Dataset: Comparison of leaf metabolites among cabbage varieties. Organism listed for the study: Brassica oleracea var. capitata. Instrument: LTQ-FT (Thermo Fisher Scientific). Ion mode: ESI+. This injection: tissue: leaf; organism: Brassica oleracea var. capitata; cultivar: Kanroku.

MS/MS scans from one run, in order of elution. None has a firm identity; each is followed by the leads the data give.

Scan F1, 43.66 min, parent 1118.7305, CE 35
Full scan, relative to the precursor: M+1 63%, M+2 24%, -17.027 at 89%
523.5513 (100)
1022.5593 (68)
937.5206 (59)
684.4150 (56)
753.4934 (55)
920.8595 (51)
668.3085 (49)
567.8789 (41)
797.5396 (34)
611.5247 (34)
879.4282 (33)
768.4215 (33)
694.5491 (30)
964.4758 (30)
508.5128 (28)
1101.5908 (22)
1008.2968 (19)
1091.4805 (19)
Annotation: Tentative composition C60H96N9O11+. Another ion of the same compound would help confirm this. Much of the strong signal is not assigned to this ion.

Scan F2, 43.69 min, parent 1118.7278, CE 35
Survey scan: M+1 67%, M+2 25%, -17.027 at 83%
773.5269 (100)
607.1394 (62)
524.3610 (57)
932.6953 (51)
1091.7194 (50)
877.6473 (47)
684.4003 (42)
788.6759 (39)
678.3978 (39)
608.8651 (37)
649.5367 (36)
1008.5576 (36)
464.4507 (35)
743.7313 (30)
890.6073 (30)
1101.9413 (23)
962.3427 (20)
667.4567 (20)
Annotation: Tentative composition C60H96N9O11+. Another ion of the same compound would help confirm this.
Peak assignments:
  1091.7194 C59H95N8O11+ (HCN lost)
  464.4507 C30H58NO2+

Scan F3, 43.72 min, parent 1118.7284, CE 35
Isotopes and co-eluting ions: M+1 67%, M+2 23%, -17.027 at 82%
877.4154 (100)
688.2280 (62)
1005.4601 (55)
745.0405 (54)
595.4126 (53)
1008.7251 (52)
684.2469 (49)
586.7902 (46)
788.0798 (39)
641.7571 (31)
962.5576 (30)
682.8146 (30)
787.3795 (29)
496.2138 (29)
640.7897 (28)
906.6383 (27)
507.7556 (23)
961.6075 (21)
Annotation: Tentative composition C60H96N9O11+. Another ion of the same compound would help confirm this. Much of the strong signal is not assigned to this ion.

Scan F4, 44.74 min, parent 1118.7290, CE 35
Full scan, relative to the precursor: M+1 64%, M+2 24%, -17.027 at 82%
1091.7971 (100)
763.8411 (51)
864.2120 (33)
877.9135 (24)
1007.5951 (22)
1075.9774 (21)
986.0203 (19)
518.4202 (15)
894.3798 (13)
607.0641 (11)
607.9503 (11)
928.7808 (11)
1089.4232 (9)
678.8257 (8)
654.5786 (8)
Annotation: Tentative composition C60H96N9O11+. Another ion of the same compound would help confirm this. Much of the strong signal is not assigned to this ion.

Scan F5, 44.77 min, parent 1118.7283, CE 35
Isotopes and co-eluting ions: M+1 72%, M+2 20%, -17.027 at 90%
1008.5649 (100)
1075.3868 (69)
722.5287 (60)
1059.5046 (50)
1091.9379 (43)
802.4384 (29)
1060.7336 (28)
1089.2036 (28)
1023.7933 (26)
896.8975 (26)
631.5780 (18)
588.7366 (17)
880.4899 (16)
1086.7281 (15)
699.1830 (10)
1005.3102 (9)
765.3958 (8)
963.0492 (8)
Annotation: Tentative composition C60H96N9O11+. Another ion of the same compound would help confirm this. Much of the strong signal is not assigned to this ion.

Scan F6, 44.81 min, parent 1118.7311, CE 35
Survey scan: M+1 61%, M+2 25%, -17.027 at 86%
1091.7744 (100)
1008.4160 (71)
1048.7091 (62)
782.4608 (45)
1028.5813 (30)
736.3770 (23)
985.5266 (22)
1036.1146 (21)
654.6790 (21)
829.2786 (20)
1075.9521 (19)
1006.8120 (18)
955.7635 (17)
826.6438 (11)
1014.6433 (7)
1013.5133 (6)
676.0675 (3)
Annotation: Tentative composition C60H96N9O11+. Another ion of the same compound would help confirm this. Much of the strong signal is not assigned to this ion.

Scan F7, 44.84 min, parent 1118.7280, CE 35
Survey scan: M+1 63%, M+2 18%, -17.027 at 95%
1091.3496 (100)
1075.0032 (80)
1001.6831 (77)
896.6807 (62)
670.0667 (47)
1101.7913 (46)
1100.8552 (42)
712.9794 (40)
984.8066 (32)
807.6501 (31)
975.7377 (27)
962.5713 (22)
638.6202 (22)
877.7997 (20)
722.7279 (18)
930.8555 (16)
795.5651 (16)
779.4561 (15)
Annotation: Tentative composition C60H96N9O11+. Another ion of the same compound would help confirm this. Much of the strong signal is not assigned to this ion.

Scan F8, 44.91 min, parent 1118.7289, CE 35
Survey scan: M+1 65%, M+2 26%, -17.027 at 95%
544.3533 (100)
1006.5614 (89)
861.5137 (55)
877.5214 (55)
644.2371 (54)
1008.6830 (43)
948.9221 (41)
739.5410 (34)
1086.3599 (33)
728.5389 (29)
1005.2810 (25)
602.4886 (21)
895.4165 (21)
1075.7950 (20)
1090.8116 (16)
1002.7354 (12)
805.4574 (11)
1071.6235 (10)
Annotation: Tentative composition C60H96N9O11+. Another ion of the same compound would help confirm this. Much of the strong signal is not assigned to this ion.

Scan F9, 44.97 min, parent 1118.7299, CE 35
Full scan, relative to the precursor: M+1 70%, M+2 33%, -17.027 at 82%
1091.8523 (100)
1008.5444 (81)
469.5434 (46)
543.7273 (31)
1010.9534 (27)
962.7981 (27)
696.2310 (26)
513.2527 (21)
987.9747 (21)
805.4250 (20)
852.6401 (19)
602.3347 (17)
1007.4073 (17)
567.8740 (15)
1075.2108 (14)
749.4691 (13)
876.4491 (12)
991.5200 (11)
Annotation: Tentative composition C60H96N9O11+. Another ion of the same compound would help confirm this. Much of the strong signal is not assigned to this ion.

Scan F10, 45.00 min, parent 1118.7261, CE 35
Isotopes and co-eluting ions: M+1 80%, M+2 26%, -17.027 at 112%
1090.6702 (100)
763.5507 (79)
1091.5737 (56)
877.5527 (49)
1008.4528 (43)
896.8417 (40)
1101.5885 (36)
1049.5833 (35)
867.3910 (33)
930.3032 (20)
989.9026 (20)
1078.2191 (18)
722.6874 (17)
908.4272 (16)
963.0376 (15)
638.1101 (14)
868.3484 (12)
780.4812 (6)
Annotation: Tentative composition C60H96N9O11+. Another ion of the same compound would help confirm this. Much of the strong signal is not assigned to this ion.

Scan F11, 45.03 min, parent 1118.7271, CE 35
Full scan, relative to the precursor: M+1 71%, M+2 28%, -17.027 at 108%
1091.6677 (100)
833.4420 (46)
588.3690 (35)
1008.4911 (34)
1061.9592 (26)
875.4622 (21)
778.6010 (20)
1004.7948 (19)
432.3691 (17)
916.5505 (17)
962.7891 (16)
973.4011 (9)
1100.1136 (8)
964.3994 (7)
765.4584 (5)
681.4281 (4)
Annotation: Tentative composition C60H96N9O11+. Another ion of the same compound would help confirm this. Much of the strong signal is not assigned to this ion.

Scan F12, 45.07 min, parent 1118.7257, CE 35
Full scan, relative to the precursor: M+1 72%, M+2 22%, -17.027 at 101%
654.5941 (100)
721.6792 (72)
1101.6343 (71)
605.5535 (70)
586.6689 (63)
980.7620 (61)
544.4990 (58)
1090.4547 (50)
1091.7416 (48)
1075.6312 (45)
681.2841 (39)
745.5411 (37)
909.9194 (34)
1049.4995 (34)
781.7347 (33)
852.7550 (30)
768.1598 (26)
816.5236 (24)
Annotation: Tentative composition C60H96N9O11+. Another ion of the same compound would help confirm this. Much of the strong signal is not assigned to this ion.

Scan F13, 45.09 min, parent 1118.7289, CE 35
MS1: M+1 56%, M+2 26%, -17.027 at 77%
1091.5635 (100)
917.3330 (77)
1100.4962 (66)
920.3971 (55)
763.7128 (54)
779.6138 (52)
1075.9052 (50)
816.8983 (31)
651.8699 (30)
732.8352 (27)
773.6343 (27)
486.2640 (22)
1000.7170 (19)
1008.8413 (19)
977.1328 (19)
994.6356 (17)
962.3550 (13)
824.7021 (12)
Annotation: Tentative composition C60H96N9O11+. Another ion of the same compound would help confirm this. Much of the strong signal is not assigned to this ion.

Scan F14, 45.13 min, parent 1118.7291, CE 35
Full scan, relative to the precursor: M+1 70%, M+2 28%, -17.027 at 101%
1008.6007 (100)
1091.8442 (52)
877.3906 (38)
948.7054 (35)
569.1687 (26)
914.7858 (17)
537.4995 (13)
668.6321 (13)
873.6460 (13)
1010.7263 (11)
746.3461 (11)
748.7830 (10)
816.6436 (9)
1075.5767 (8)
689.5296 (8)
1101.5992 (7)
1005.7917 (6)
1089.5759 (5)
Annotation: Tentative composition C60H96N9O11+. Another ion of the same compound would help confirm this. Much of the strong signal is not assigned to this ion.

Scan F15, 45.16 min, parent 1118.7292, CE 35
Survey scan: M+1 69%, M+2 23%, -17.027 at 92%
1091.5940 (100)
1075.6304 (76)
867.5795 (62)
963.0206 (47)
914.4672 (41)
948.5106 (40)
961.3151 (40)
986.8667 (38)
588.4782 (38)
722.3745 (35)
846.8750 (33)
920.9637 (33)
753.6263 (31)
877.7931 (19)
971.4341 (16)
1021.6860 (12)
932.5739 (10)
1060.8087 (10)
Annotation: Tentative composition C60H96N9O11+. Another ion of the same compound would help confirm this. Much of the strong signal is not assigned to this ion.

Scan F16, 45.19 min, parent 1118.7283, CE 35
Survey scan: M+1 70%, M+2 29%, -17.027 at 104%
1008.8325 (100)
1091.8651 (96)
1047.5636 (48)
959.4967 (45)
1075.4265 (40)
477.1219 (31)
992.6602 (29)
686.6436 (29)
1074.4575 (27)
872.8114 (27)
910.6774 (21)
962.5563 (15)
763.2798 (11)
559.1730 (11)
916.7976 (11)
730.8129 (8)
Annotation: Tentative composition C60H96N9O11+. Another ion of the same compound would help confirm this. Much of the strong signal is not assigned to this ion.

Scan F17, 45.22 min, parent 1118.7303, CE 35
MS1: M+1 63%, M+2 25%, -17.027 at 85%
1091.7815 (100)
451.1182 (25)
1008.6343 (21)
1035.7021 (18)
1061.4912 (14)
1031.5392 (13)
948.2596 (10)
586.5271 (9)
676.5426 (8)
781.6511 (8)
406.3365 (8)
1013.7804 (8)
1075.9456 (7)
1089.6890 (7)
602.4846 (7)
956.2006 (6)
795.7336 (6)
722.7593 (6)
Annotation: Tentative composition C60H96N9O11+. Another ion of the same compound would help confirm this. Much of the strong signal is not assigned to this ion.

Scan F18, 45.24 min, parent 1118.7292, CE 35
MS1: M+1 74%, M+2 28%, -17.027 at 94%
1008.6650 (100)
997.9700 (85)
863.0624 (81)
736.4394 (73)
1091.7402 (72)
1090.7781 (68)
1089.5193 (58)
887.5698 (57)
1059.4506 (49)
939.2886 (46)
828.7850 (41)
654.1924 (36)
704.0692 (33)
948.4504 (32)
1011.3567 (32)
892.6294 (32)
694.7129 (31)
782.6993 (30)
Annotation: Tentative composition C60H96N9O11+. Another ion of the same compound would help confirm this. Much of the strong signal is not assigned to this ion.

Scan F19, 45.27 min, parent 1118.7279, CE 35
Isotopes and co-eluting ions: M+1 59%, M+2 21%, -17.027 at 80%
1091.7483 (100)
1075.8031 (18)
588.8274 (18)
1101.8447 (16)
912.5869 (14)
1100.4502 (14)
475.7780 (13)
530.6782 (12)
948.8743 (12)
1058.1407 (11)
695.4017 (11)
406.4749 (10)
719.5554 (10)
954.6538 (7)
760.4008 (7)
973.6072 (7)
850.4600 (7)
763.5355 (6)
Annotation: Tentative composition C60H96N9O11+. Another ion of the same compound would help confirm this. Much of the strong signal is not assigned to this ion.

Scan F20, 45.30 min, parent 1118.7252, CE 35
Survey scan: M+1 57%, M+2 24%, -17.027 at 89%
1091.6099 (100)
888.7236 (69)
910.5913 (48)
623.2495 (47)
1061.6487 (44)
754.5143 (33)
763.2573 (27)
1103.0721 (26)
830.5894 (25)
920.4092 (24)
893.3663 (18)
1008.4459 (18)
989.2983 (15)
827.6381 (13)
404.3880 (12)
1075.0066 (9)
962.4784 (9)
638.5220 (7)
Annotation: Tentative composition C60H96N9O11+. Another ion of the same compound would help confirm this.

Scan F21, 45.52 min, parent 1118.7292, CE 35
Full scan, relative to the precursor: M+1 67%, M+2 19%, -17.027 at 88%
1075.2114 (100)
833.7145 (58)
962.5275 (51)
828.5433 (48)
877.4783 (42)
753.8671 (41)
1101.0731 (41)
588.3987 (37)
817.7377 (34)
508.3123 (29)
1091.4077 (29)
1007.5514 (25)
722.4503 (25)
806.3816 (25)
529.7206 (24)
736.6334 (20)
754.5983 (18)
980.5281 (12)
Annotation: Tentative composition C60H96N9O11+. Another ion of the same compound would help confirm this.

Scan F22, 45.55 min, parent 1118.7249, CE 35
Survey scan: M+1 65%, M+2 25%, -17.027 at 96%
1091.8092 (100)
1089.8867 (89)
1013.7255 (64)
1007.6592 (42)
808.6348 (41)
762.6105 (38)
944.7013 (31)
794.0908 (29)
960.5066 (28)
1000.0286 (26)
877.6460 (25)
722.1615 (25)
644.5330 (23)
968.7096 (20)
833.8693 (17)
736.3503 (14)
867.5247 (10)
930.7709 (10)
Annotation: Tentative composition C60H96N9O11+. Another ion of the same compound would help confirm this. Much of the strong signal is not assigned to this ion.

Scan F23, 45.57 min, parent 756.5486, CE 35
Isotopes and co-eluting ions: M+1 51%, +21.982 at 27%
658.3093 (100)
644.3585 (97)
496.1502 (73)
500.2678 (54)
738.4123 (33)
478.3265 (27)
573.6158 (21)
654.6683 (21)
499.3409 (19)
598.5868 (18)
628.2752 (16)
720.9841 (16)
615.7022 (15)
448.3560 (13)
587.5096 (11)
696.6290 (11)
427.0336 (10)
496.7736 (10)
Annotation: Tentative composition C42H79NO8P+. This scan alone may not settle the call. Much of the strong signal is not assigned to this ion.

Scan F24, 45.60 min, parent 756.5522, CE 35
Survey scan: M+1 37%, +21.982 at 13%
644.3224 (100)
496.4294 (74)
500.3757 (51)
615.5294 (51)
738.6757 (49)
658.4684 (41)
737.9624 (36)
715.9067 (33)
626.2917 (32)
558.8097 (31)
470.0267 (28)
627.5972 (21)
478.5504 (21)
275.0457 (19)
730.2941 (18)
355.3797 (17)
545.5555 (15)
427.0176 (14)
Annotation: Tentative composition C42H79NO8P+. This scan alone may not settle the call. Much of the strong signal is not assigned to this ion.

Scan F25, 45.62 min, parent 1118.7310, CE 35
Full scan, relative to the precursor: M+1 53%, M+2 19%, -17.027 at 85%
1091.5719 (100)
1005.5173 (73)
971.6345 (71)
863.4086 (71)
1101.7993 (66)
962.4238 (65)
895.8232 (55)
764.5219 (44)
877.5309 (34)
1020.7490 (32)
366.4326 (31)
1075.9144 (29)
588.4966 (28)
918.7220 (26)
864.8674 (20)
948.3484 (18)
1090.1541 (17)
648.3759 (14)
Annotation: Tentative composition C60H96N9O11+. Another ion of the same compound would help confirm this. Much of the strong signal is not assigned to this ion.
